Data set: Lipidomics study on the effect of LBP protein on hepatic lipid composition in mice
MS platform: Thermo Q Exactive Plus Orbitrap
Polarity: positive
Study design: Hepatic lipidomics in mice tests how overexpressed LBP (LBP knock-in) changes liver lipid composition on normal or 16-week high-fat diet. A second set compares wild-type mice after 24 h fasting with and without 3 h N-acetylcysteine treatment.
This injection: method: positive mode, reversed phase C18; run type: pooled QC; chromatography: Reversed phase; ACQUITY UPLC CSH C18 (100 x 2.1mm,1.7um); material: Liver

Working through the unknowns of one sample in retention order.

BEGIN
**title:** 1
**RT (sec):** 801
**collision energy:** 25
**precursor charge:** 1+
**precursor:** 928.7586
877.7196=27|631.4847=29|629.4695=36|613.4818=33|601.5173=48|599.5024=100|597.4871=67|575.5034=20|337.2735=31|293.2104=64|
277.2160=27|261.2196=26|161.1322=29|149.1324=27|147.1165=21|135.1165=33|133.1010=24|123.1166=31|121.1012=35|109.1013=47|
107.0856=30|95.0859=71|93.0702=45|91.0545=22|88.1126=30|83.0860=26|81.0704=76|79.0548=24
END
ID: Tentative composition C57H102NO8+.

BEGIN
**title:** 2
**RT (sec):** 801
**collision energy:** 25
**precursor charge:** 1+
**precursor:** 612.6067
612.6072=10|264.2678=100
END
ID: Ion formula C42H78NO+; adduct and structure open. This ion alone may not settle the call.

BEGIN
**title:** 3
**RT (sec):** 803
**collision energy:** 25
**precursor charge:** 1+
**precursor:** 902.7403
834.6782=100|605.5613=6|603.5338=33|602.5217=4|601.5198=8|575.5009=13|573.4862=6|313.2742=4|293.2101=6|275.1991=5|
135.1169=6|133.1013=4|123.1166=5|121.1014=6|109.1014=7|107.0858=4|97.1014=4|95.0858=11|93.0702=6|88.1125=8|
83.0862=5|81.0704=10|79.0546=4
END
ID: Tentative composition C55H100NO8+.

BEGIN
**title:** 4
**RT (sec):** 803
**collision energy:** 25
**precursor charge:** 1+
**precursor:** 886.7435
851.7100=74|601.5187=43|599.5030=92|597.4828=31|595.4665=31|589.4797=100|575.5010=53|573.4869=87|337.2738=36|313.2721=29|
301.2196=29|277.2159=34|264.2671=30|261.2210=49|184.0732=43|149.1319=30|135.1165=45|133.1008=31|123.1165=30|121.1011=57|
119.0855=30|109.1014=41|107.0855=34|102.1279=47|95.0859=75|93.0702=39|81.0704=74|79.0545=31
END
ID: Losses from the precursor: H2O + NH3 to 851.7100. Small ions: 121.1011 C9H13+, 95.0859 C7H11+, 81.0704 C6H9+.

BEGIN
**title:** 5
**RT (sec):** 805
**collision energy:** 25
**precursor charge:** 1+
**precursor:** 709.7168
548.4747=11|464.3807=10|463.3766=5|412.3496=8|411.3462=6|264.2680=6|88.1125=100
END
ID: Small ions: 88.1125 C5H14N+. Formula candidates: C45H93N2O3+ 0.29.

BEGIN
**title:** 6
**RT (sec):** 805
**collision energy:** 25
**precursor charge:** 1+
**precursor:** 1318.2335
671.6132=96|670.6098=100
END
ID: Ion formula C84H162N2NaO6+; adduct and structure open. This ion alone may not settle the call. Some main peaks are unassigned, so the spectrum may be mixed.

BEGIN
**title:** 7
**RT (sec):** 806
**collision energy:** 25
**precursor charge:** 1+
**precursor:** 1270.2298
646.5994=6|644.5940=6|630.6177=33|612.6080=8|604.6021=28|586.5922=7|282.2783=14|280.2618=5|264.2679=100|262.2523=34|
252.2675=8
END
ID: A weak lead: Cer 40:0;O2, C40H81NO3, [2M+Na]+. This ion alone may not settle the call.

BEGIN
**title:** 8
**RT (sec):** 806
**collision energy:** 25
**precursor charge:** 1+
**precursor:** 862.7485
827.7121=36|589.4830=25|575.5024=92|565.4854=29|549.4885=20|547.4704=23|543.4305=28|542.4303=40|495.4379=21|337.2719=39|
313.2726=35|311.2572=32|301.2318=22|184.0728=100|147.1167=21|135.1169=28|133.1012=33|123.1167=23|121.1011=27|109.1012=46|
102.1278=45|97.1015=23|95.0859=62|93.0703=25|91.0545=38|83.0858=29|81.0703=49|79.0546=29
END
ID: Losses from the precursor: H2O + NH3 to 827.7121. Small ions: 109.1012 C8H13+, 95.0859 C7H11+, 81.0703 C6H9+. The spectrum may be mixed.

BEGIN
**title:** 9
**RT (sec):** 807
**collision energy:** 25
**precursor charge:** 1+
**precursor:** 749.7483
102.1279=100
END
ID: Small ions: 102.1279 C6H16N+. Formula candidates: C48H97N2O3+ 0.54. The first would be C48H96N2O3 as [M+H]+.

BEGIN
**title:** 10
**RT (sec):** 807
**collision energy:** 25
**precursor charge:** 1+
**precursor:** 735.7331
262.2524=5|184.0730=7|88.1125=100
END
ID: Small ions: 88.1125 C5H14N+. Formula candidates: C47H95N2O3+ 0.46.

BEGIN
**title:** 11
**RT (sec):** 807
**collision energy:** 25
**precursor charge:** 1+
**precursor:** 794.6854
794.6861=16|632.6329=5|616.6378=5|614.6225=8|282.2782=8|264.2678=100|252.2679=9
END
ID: Ion formula C48H92NO7+; adduct and structure open.

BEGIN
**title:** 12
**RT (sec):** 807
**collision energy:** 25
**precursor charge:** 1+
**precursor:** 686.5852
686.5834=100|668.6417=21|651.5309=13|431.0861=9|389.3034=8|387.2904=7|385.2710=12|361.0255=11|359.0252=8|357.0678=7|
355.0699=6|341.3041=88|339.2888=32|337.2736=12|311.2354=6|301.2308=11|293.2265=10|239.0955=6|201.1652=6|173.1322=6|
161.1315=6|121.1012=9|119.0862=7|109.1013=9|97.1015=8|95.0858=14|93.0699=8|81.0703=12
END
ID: Probably Cer 42:2;O2, C42H81NO3, as [M+K]+. This ion alone may not settle the call.

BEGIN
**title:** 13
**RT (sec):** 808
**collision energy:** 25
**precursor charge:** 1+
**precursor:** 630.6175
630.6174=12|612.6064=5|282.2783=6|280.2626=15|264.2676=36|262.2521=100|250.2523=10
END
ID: Ion formula C42H80NO2+; adduct and structure open.

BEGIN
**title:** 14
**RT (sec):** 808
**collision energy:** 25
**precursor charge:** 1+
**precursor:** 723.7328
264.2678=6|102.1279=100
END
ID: Small ions: 102.1279 C6H16N+. Formula candidates: C46H95N2O3+ 0.60. The first would be C46H94N2O3 as [M+H]+.

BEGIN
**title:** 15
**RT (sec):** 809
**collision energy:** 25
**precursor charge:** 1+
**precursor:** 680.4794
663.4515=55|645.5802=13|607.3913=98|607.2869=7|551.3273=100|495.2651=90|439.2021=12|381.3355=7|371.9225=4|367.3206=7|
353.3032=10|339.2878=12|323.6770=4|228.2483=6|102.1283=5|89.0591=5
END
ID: Likely Tris(2,4-di-tert-butylphenyl)phosphate, CC(C)(C)c1ccc(OP(=O)(Oc2ccc(C(C)(C)C)cc2C(C)(C)C)Oc2ccc(C(C)(C)C)cc2C(C)(C)C)c(C(C)(C)C)c1 or a close isomer (C42H63O4P, [M+NH4]+). Class: Organic phosphoric acids and derivatives.
Possible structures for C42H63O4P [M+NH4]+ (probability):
  35% Tris(2,4-di-tert-butylphenyl)phosphate, CC(C)(C)c1ccc(OP(=O)(Oc2ccc(C(C)(C)C)cc2C(C)(C)C)Oc2ccc(C(C)(C)C)cc2C(C)(C)C)c(C(C)(C)C)c1
  4% tris(3,5-ditert-butylphenyl) phosphate, CC(C)(C)c1cc(OP(=O)(Oc2cc(C(C)(C)C)cc(C(C)(C)C)c2)Oc2cc(C(C)(C)C)cc(C(C)(C)C)c2)cc(C(C)(C)C)c1
  61% other

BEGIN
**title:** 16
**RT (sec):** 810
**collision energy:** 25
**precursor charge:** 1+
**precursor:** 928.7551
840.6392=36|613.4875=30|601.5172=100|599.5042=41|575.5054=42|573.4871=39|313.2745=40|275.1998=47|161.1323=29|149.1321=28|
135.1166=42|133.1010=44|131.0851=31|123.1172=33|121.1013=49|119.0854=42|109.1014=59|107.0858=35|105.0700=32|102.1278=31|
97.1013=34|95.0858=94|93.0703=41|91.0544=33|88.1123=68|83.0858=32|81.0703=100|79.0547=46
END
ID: Ion formula C57H102NO8+; adduct and structure open. Class: Glycerolipids.

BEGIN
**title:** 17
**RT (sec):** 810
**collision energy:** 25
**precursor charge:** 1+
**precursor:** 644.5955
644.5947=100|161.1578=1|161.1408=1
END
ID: A weak lead: Cer 40:1;O2, C40H79NO3, [M+Na]+. A better scan would help confirm this.

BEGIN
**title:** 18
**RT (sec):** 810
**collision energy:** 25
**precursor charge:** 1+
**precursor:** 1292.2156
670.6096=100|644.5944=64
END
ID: Tentative composition C84H159N2O6+. This ion alone may not settle the call. Some main peaks are unassigned, so the spectrum may be mixed.

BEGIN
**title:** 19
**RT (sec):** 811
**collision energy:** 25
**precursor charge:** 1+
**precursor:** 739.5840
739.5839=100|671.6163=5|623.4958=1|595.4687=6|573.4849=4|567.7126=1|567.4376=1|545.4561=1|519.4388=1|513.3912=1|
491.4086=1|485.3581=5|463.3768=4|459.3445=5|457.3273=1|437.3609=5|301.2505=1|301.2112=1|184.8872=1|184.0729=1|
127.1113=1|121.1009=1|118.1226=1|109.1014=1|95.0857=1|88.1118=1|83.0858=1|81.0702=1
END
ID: Tentative composition C45H80NaO6+.
